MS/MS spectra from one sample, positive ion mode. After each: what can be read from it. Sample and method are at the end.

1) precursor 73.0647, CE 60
53.039 | 4
55.054 | 100 C4H7+
58.041 | 11
73.065 | 68 C4H9O+ (precursor)
Ion C4H9O+, likely [M+H]+ of C4H8O; structure open. RT 69 s.
Structure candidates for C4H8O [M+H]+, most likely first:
  Butanone, CCC(C)=O 0.30
  2-methylpropanal, CC(C)C=O 0.11
  something else 0.59

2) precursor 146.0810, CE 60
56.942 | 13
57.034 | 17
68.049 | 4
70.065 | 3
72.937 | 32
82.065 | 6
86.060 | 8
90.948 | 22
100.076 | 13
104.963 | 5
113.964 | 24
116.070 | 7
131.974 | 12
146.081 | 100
Ion formula probably C6H12NO3+. RT 70 s.

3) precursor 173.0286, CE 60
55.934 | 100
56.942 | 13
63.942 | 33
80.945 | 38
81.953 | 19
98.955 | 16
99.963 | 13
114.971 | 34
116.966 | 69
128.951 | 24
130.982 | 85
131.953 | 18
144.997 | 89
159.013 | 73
Likely inorganic or metal-containing ion. The spectrum may be mixed. RT 76 s.

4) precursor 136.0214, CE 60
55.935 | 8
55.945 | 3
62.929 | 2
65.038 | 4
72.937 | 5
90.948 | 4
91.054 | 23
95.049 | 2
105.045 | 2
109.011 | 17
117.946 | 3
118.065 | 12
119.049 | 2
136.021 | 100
Composition C7H6NS+; not identified further. A better scan would help confirm this. The spectrum may be mixed. RT 79 s.

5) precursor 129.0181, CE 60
55.054 | 17
55.934 | 5
57.034 | 32 C3H5O+
59.049 | 3
65.038 | 3
68.997 | 7 C3HO2+
69.033 | 100
73.028 | 12 C3H5O2+
79.018 | 10
83.049 | 45
85.028 | 22 C4H5O2+
97.028 | 72
111.044 | 13
129.018 | 33 C5H5O4+ (precursor)
Ion C5H5O4+, likely [M+H]+ of C5H4O4; structure open. The spectrum may be mixed. RT 60 s.
Structure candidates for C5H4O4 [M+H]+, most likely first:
  O=c1cc(O)occ1O (in silico) 0.12
  4,6-dihydrofuro[3,4-d][1,3]dioxol-2-one, O=c1oc2c(o1)COC2 0.08
  3,5-dihydroxypyran-2-one, O=c1occ(O)cc1O 0.07
  3,6-dihydrofuro[3,4-c]dioxol-4-one, O=C1OCC2=C1COO2 0.04
  6H-furo[3,4-d][1,3]dioxol-4-one, O=C1OCC2=C1OCO2 0.04
  something else 0.65

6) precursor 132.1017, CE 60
69.070 | 8 C5H9+
72.937 | 3
86.096 | 100 C5H12N+
Ion C6H14NO2+, likely [M+H]+ of C6H13NO2; structure open. RT 63 s.
Structure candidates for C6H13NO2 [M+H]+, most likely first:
  Norleucine, CCCCC(N)C(=O)O 0.30
  Leucine, CC(C)CC(N)C(=O)O 0.08
  something else 0.62

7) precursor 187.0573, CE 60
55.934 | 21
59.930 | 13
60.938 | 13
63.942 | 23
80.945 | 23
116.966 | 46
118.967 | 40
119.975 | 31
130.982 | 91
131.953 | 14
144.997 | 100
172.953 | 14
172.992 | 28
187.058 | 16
Ion formula probably C6H12NaO5+. Another ion of the same compound would help confirm this. Some main peaks are unassigned, so the spectrum may be mixed. The spectrum may be mixed. RT 75 s.

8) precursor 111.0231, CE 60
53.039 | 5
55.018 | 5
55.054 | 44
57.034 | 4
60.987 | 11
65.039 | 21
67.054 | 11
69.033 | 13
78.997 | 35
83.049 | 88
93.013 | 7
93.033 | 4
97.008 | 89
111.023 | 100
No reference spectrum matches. No formula scored well. Neutral losses: CH4O to 78.997. The spectrum may be mixed. RT 69 s.

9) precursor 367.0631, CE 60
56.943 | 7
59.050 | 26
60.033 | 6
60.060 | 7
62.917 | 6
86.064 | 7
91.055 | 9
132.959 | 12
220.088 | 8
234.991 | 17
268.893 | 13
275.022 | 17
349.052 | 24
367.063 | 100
Ion formula probably C14H16NaO10+. A better scan would help confirm this. RT 71 s.

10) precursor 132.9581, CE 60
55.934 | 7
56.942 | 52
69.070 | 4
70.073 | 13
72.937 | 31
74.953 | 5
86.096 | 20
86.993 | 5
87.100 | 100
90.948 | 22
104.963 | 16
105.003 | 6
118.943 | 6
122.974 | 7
Likely inorganic or metal-containing ion. A better scan would help confirm this. RT 62 s.

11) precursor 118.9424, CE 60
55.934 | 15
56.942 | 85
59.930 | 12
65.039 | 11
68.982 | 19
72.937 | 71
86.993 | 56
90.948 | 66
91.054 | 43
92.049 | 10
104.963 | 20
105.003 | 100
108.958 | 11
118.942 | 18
Likely inorganic or metal-containing ion. The spectrum may be mixed. RT 80 s.

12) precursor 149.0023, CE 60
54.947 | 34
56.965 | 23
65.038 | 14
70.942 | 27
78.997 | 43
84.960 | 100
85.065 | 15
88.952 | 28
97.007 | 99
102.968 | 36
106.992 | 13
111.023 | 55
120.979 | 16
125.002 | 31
Reads as calcium adduct ion (CaC5H5N2O+). A better scan would help confirm this. The spectrum may be mixed. RT 66 s.

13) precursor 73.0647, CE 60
53.039 | 6
55.054 | 100 C4H7+
58.041 | 11
73.065 | 66 C4H9O+ (precursor)
Ion C4H9O+, likely [M+H]+ of C4H8O; structure open. RT 78 s.
Structure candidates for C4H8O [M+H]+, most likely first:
  Butanone, CCC(C)=O 0.30
  2-methylpropanal, CC(C)C=O 0.11
  something else 0.59

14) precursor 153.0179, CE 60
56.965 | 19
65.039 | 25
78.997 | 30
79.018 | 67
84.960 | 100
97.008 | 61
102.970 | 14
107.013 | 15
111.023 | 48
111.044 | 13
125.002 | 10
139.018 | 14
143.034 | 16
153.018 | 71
Composition C7H5O4+; not identified further. Some main peaks are unassigned, so the spectrum may be mixed. The spectrum may be mixed. RT 70 s.

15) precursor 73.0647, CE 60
53.039 | 6
55.054 | 100 C4H7+
58.041 | 11
73.065 | 70 C4H9O+ (precursor)
Ion C4H9O+, likely [M+H]+ of C4H8O; structure open. RT 61 s.
Structure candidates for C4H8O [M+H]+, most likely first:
  Butanone, CCC(C)=O 0.30
  2-methylpropanal, CC(C)C=O 0.11
  something else 0.59

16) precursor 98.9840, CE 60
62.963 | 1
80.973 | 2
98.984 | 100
Likely inorganic or metal-containing ion. A better scan would help confirm this. RT 58 s.

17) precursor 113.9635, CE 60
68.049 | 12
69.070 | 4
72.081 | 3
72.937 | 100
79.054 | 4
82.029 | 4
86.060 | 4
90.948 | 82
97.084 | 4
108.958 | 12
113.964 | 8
Reads as iron adduct ion (FeC2H4NO+). RT 60 s.

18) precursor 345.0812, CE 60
79.018 | 25 C5H3O+
81.033 | 6 C5H5O+
83.049 | 4
97.028 | 4
107.013 | 9
109.028 | 4
125.023 | 6 C6H5O3+
143.034 | 10 C6H7O4+
153.018 | 100 C7H5O4+
Likely Theogallin, O=C(OC1CC(O)(C(=O)O)CC(O)C1O)c1cc(O)c(O)c(O)c1 (C14H16O10, [M+H]+). Class: Organooxygen compounds. RT 68 s.
Structure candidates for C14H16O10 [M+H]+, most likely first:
  Theogallin, O=C(OC1CC(O)(C(=O)O)CC(O)C1O)c1cc(O)c(O)c(O)c1 0.72
  4-O-Galloylquinic acid, O=C(OC1C(O)CC(O)(C(=O)O)CC1O)c1cc(O)c(O)c(O)c1 0.11
  O=C(OC1(C(=O)O)CC(O)C(O)C(O)C1)c1cc(O)c(O)c(O)c1 0.10
  O=C(O)C1(O)CC(O)C(O)C(O)(C(=O)c2cc(O)c(O)c(O)c2)C1 0.04
  something else 0.03

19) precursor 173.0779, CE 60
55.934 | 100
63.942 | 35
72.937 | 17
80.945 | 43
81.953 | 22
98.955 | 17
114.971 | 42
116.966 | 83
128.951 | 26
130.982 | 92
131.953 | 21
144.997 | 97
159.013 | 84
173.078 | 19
Likely inorganic or metal-containing ion. The spectrum may be mixed. RT 83 s.

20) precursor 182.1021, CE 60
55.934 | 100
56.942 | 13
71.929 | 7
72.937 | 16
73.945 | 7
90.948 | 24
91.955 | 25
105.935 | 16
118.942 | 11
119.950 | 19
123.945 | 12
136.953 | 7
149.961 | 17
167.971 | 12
Likely inorganic or metal-containing ion. The spectrum may be mixed. RT 77 s.

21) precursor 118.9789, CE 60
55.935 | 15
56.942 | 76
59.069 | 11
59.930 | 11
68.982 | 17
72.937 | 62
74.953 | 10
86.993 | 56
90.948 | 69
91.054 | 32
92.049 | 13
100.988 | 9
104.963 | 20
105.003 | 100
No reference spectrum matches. No formula scored well. Neutral losses: C2H4 to 90.948, C2H6O to 72.937. The spectrum may be mixed. RT 76 s.

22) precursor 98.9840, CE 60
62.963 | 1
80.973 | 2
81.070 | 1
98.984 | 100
Likely inorganic or metal-containing ion. A better scan would help confirm this. RT 85 s.

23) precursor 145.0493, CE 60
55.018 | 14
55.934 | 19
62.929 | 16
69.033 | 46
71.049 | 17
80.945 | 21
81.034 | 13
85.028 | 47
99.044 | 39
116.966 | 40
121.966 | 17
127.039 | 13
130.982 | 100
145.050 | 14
Composition C6H9O4+; not identified further. RT 83 s.

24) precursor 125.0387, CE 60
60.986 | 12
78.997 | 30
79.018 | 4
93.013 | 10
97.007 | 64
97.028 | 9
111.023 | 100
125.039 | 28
Reads as aluminium adduct ion (AlC2H10O4+). RT 72 s.

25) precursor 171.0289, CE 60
53.939 | 12
72.044 | 16
79.018 | 27 C5H3O+
81.033 | 100 C5H5O+
107.013 | 62
109.028 | 49 C6H5O2+
114.971 | 17
125.023 | 29 C6H5O3+
127.039 | 40 C6H7O3+
128.986 | 20
143.002 | 24
153.018 | 41 C7H5O4+
157.017 | 20
171.029 | 22 C7H7O5+ (precursor)
Likely Gallic acid, O=C(O)c1cc(O)c(O)c(O)c1 or a close isomer (C7H6O5, [M+H]+). RT 63 s.
Structure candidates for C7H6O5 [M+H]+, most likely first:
  Gallic acid, O=C(O)c1cc(O)c(O)c(O)c1 0.47
  something else 0.53

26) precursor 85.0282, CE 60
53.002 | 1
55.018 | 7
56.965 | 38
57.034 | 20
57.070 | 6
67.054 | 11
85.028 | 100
Ion C4H5O2+, likely [M+H]+ of C4H4O2; structure open. RT 69 s.

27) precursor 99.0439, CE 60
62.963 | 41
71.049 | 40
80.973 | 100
Ion formula probably C5H7O2+. The spectrum may be mixed. RT 74 s.

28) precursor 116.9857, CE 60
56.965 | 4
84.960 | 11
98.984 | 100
Likely inorganic or metal-containing ion. The spectrum may be mixed. RT 60 s.

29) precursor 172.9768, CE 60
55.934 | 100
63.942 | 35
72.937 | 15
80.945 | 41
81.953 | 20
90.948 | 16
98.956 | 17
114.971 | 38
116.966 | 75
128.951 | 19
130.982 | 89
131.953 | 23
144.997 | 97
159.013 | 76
Likely inorganic or metal-containing ion. The spectrum may be mixed. RT 81 s.

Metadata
Mass spectrometer: Thermo Q Exactive Orbitrap
Run details: method: positive mode; run type: pooled QC; chromatography: Reversed phase; ACQUITY UPLC BEH C18 (100 x 2.1mm,1.7um); material: Plant
Data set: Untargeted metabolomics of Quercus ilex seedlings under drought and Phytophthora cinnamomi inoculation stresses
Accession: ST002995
